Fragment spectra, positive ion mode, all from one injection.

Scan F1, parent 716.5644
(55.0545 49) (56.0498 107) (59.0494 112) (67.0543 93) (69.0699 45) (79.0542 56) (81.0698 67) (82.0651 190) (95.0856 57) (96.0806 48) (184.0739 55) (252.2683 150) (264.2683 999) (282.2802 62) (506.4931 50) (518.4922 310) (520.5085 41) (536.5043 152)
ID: Likely the lipid HexCer 34:1;O3 (C40H77NO9, [M+H]+). tR 224 s.
Peaks: 536.5043 C34H66NO3+; 520.5085 C34H66NO2+; 518.4922 C34H64NO2+; 506.4931 C33H64NO2+; 264.2683 C18H34N+; 252.2683 C17H34N+; 96.0806 C6H10N+; 95.0856 C7H11+; 82.0651 C5H8N+; 81.0698 C6H9+; 79.0542 C6H7+; 69.0699 C5H9+; 67.0543 C5H7+; 59.0494 C3H7O+; 56.0498 C3H6N+; 55.0545 C4H7+

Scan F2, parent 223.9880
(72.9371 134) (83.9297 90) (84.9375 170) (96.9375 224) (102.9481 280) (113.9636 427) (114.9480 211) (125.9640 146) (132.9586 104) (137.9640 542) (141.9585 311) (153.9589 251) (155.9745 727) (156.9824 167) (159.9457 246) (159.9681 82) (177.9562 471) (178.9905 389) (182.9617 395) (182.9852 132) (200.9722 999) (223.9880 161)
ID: Likely inorganic or metal-containing ion. This scan alone may not settle the call. tR 224 s.

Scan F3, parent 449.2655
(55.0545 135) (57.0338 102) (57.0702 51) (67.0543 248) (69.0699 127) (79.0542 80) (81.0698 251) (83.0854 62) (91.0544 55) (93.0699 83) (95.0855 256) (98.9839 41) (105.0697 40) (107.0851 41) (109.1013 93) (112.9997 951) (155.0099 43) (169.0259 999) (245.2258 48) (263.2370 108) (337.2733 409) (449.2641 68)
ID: [M+H]+ of C22H41O7P; a weak lead is CCCCCC=CCC=CCCCCCCCC(=O)OCC(O)COP(=O)(O)OC or something close to it. Class: Glycerophospholipids. tR 224 s.
Peaks: 449.2641 C22H42O7P+ (precursor); 337.2733 C21H37O3+; 263.2370 C18H31O+; 245.2258 C18H29+; 169.0259 C4H10O5P+; 155.0099 C3H8O5P+; 112.9997 CH6O4P+; 109.1013 C8H13+; 107.0851 C8H11+; 105.0697 C8H9+; 98.9839 H4O4P+; 95.0855 C7H11+; 93.0699 C7H9+; 91.0544 C7H7+; 83.0854 C6H11+; 81.0698 C6H9+; 79.0542 C6H7+; 69.0699 C5H9+; 67.0543 C5H7+; 57.0702 C4H9+; 57.0338 C3H5O+; 55.0545 C4H7+
Ranked candidates for C22H41O7P [M+H]+: CCCCCC=CCC=CCCCCCCCC(=O)OCC(O)COP(=O)(O)OC (53%); CCCCCC=CCC=CCCCCCCCC(=O)OC(CO)COP(=O)(O)OC (in silico) (4%); something else (43%)

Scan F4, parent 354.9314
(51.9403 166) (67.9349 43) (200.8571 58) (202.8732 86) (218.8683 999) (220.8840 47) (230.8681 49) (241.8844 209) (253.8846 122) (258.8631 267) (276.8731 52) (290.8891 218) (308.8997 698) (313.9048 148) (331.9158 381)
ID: Likely inorganic or metal-containing ion. tR 224 s.

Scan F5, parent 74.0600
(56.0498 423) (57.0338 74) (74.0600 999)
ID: Tentatively Aminoacetone, CC(=O)CN (C3H7NO, [M+H]+). tR 226 s.
Peaks: 74.0600 C3H8NO+ (precursor); 57.0338 C3H5O+ (NH3 lost); 56.0498 C3H6N+ (H2O lost)
Ranked candidates for C3H7NO [M+H]+: Aminoacetone, CC(=O)CN (52%); something else (48%)

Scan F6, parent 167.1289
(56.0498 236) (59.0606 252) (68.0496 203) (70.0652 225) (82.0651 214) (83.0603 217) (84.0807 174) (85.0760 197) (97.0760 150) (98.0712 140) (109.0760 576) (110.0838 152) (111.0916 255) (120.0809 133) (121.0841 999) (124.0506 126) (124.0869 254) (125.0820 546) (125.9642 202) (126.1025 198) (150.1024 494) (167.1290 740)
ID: Ion formula C8H15N4+; adduct and structure open. tR 227 s.
Peaks: 167.1290 C8H15N4+ (precursor); 150.1024 C8H12N3+ (NH3 lost); 126.1025 C6H12N3+ (C2H3N lost); 125.0820 C5H9N4+ (C3H6 lost); 124.0869 C6H10N3+ (C2H5N lost); 111.0916 C6H11N2+ (C2H4N2 lost); 109.0760 C6H9N2+ (C2H6N2 lost); 98.0712 C4H8N3+ (C4H7N lost); 97.0760 C5H9N2+ (C3H6N2 lost); 85.0760 C4H9N2+ (C4H6N2 lost); 84.0807 C5H10N+ (C3H5N3 lost); 83.0603 C4H7N2+ (C4H8N2 lost); 82.0651 C5H8N+ (C3H7N3 lost); 70.0652 C4H8N+ (C4H7N3 lost); 68.0496 C4H6N+ (C4H9N3 lost); 59.0606 C2H7N2+; 56.0498 C3H6N+

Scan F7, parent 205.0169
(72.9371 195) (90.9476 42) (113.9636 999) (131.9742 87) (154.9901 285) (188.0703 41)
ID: Likely inorganic or metal-containing ion. tR 230 s.

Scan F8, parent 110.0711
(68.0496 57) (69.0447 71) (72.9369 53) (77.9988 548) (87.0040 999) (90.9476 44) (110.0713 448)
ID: Likely formula C5H7N3 ([M+H]+, ion C5H8N3+). Much of the strong signal is not assigned to this ion. tR 231 s.

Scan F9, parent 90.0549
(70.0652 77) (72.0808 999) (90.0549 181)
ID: Ion formula C3H8NO2+; adduct and structure open. Much of the strong signal is not assigned to this ion. tR 232 s.

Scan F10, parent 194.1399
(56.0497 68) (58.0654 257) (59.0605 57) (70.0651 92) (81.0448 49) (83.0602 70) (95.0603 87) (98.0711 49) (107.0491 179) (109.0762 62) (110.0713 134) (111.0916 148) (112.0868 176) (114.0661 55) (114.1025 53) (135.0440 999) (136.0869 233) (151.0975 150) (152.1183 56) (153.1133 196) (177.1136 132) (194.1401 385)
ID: Ion formula probably C9H16N5+. tR 232 s.
Peaks: 194.1401 C9H16N5+ (precursor); 153.1133 C7H13N4+ (C2H3N lost); 152.1183 C8H14N3+ (CH2N2 lost); 151.0975 C7H11N4+ (C2H5N lost); 136.0869 C7H10N3+ (C2H6N2 lost); 114.1025 C5H12N3+ (C4H4N2 lost); 112.0868 C5H10N3+ (C4H6N2 lost); 111.0916 C6H11N2+ (C3H5N3 lost); 110.0713 C5H8N3+ (C4H8N2 lost); 109.0762 C6H9N2+ (C3H7N3 lost); 98.0711 C4H8N3+ (C5H8N2 lost); 95.0603 C5H7N2+ (C4H9N3 lost); 83.0602 C4H7N2+; 81.0448 C4H5N2+; 70.0651 C4H8N+; 59.0605 C2H7N2+; 58.0654 C3H8N+; 56.0497 C3H6N+

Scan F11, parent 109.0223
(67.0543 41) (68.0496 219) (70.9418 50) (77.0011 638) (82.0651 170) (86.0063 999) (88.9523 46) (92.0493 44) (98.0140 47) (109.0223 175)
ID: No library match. No confident formula. tR 233 s.

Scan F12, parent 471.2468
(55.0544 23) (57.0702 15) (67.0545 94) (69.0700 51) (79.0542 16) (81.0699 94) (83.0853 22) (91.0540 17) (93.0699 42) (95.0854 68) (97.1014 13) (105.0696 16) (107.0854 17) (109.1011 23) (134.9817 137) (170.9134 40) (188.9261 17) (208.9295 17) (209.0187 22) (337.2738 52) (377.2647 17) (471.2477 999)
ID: [M+Na]+ of C22H41O7P; a weak lead is CCCCCC=CCC=CCCCCCCCC(=O)OCC(O)COP(=O)(O)OC or something close to it. Class: Glycerophospholipids. tR 233 s.
Peaks: 471.2477 C22H41NaO7P+ (precursor); 377.2647 C21H38NaO4+ (CH3O3P lost); 337.2738 C21H37O3+; 209.0187 C4H11NaO6P+; 134.9817 CH5NaO4P+; 109.1011 C8H13+; 107.0854 C8H11+; 105.0696 C8H9+; 97.1014 C7H13+; 95.0854 C7H11+; 93.0699 C7H9+; 91.0540 C7H7+; 83.0853 C6H11+; 81.0699 C6H9+; 79.0542 C6H7+; 69.0700 C5H9+; 67.0545 C5H7+; 57.0702 C4H9+; 55.0544 C4H7+
Ranked candidates for C22H41O7P [M+Na]+: CCCCCC=CCC=CCCCCCCCC(=O)OCC(O)COP(=O)(O)OC (55%); CCCCCC=CCC=CCCCCCCCC(=O)OC(CO)COP(=O)(O)OC (in silico) (4%); something else (41%)

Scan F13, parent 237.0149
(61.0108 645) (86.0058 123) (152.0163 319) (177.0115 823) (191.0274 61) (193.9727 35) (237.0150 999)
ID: Tentatively 2-(4,5-dihydro-1,3-thiazol-2-yl)-1,3-benzothiazol-6-ol, Oc1ccc2nc(C3=NCCS3)sc2c1 (C10H8N2OS2, [M+H]+). Class: Benzothiazoles. tR 235 s.
Peaks: 237.0150 C10H9N2OS2+ (precursor); 191.0274 C9H7N2OS+ (CH2S lost); 177.0115 C8H5N2OS+ (C2H4S lost); 152.0163 C7H6NOS+ (C3H3NS lost); 86.0058 C3H4NS+; 61.0108 C2H5S+
Ranked candidates for C10H8N2OS2 [M+H]+: 2-(4,5-dihydro-1,3-thiazol-2-yl)-1,3-benzothiazol-6-ol, Oc1ccc2nc(C3=NCCS3)sc2c1 (53%); something else (47%)

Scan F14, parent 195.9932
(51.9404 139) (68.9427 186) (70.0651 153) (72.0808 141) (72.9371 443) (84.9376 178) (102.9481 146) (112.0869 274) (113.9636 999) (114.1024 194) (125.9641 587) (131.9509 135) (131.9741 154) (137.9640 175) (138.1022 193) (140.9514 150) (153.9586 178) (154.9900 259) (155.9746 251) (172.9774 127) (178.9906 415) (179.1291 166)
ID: Likely inorganic or metal-containing ion. tR 236 s.

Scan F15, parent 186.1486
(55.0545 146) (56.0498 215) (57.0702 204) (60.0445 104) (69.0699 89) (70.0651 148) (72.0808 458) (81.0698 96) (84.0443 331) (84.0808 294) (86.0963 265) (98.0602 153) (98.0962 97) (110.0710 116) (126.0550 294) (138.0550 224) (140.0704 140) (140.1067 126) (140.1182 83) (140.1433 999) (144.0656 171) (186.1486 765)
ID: Likely formula C10H19NO2 ([M+H]+, ion C10H20NO2+). tR 237 s.
Peaks: 186.1486 C10H20NO2+ (precursor); 140.1433 C9H18N+ (CH2O2 lost); 140.1067 C8H14NO+ (C2H6O lost); 98.0962 C6H12N+ (C4H8O2 lost); 98.0602 C5H8NO+ (C5H12O lost); 86.0963 C5H12N+; 84.0808 C5H10N+; 84.0443 C4H6NO+; 81.0698 C6H9+; 72.0808 C4H10N+; 70.0651 C4H8N+; 69.0699 C5H9+; 60.0445 C2H6NO+; 57.0702 C4H9+; 56.0498 C3H6N+; 55.0545 C4H7+
Ranked candidates for C10H19NO2 [M+H]+: 3-methyl-2-(pent-4-enylamino)butanoic acid, C=CCCCNC(C(=O)O)C(C)C (6%); 2-(cyclopentylamino)-3-methylbutanoic acid, CC(C)C(NC1CCCC1)C(=O)O (5%); 3-methyl-2-(3-methylbut-2-enylamino)butanoic acid, CC(C)=CCNC(C(=O)O)C(C)C (4%); something else (85%)

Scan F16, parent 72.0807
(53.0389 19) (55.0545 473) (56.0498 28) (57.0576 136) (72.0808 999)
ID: Ion formula C4H10N+; adduct and structure open. tR 238 s.
Peaks: 72.0808 C4H10N+ (precursor); 56.0498 C3H6N+ (CH4 lost); 55.0545 C4H7+ (NH3 lost)

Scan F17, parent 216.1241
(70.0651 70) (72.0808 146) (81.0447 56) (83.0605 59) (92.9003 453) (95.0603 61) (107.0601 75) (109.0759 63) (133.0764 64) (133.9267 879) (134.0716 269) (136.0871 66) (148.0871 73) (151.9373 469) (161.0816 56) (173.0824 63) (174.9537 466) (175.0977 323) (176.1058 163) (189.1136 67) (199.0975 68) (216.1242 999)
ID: Ion formula C11H14N5+; adduct and structure open. This scan alone may not settle the call. Much of the strong signal is not assigned to this ion. tR 241 s.

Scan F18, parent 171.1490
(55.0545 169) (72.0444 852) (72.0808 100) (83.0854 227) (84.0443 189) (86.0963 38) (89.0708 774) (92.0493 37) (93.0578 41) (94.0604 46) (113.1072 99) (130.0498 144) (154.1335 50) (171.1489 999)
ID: Likely formula C9H18N2O ([M+H]+, ion C9H19N2O+). tR 242 s.
Peaks: 171.1489 C9H19N2O+ (precursor); 113.1072 C6H13N2+ (C3H6O lost); 92.0493 C6H6N+ (C3H13NO lost); 89.0708 C3H9N2O+ (C6H10 lost); 86.0963 C5H12N+ (C4H7NO lost); 84.0443 C4H6NO+ (C5H13N lost); 83.0854 C6H11+ (C3H8N2O lost); 72.0808 C4H10N+ (C5H9NO lost); 72.0444 C3H6NO+ (C6H13N lost); 55.0545 C4H7+
Ranked candidates for C9H18N2O [M+H]+: 3-Cyclohexyl-1,1-dimethylurea, CN(C)C(=O)NC1CCCCC1 (27%); something else (73%)

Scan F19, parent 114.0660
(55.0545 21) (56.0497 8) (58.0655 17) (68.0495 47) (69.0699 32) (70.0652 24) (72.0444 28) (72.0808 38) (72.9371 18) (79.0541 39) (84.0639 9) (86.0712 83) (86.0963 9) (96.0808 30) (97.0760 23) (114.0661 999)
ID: Ion formula C4H8N3O+; adduct and structure open. tR 243 s.

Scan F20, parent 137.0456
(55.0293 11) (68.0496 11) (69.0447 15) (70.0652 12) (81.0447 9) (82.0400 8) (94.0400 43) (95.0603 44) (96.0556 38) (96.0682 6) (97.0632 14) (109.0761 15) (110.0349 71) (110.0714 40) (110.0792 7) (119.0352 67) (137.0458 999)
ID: Tentatively Hypoxanthine, Oc1ncnc2nc[nH]c12 (C5H4N4O, [M+H]+). Class: Imidazopyrimidines. tR 243 s.
Peaks: 137.0458 C5H5N4O+ (precursor); 119.0352 C5H3N4+ (H2O lost); 110.0349 C4H4N3O+ (HCN lost); 94.0400 C4H4N3+ (HNCO lost); 82.0400 C3H4N3+ (C2HNO lost); 81.0447 C4H5N2+ (CN2O lost); 69.0447 C3H5N2+ (C2N2O lost); 55.0293 C2H3N2+ (C3H2N2O lost)
Ranked candidates for C5H4N4O [M+H]+: Hypoxanthine, Oc1ncnc2nc[nH]c12 (66%); Allopurinol, Oc1ncnc2n[nH]cc12 (5%); something else (29%)

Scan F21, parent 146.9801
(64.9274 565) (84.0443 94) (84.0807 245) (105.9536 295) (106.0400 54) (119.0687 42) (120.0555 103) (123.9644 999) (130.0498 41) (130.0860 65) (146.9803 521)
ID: Likely inorganic or metal-containing ion. tR 243 s.

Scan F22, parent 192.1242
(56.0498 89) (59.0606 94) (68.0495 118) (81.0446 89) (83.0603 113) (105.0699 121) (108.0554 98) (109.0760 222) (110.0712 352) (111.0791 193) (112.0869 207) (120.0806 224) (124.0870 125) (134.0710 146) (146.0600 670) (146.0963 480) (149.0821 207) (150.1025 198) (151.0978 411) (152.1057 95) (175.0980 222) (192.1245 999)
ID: Ion formula probably C9H14N5+. tR 243 s.
Peaks: 192.1245 C9H14N5+ (precursor); 175.0980 C9H11N4+ (NH3 lost); 152.1057 C7H12N4+•; 151.0978 C7H11N4+ (C2H3N lost); 150.1025 C8H12N3+ (CH2N2 lost); 149.0821 C7H9N4+ (C2H5N lost); 134.0710 C7H8N3+ (C2H6N2 lost); 124.0870 C6H10N3+ (C3H4N2 lost); 112.0869 C5H10N3+ (C4H4N2 lost); 110.0712 C5H8N3+ (C4H6N2 lost); 109.0760 C6H9N2+ (C3H5N3 lost); 108.0554 C5H6N3+ (C4H8N2 lost); 83.0603 C4H7N2+; 81.0446 C4H5N2+; 68.0495 C4H6N+; 59.0606 C2H7N2+; 56.0498 C3H6N+

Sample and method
Instrument: Q Exactive
Run type: pooled QC
Method: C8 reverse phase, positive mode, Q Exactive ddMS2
Dataset: Mice GIMap Small-Intestine Positive
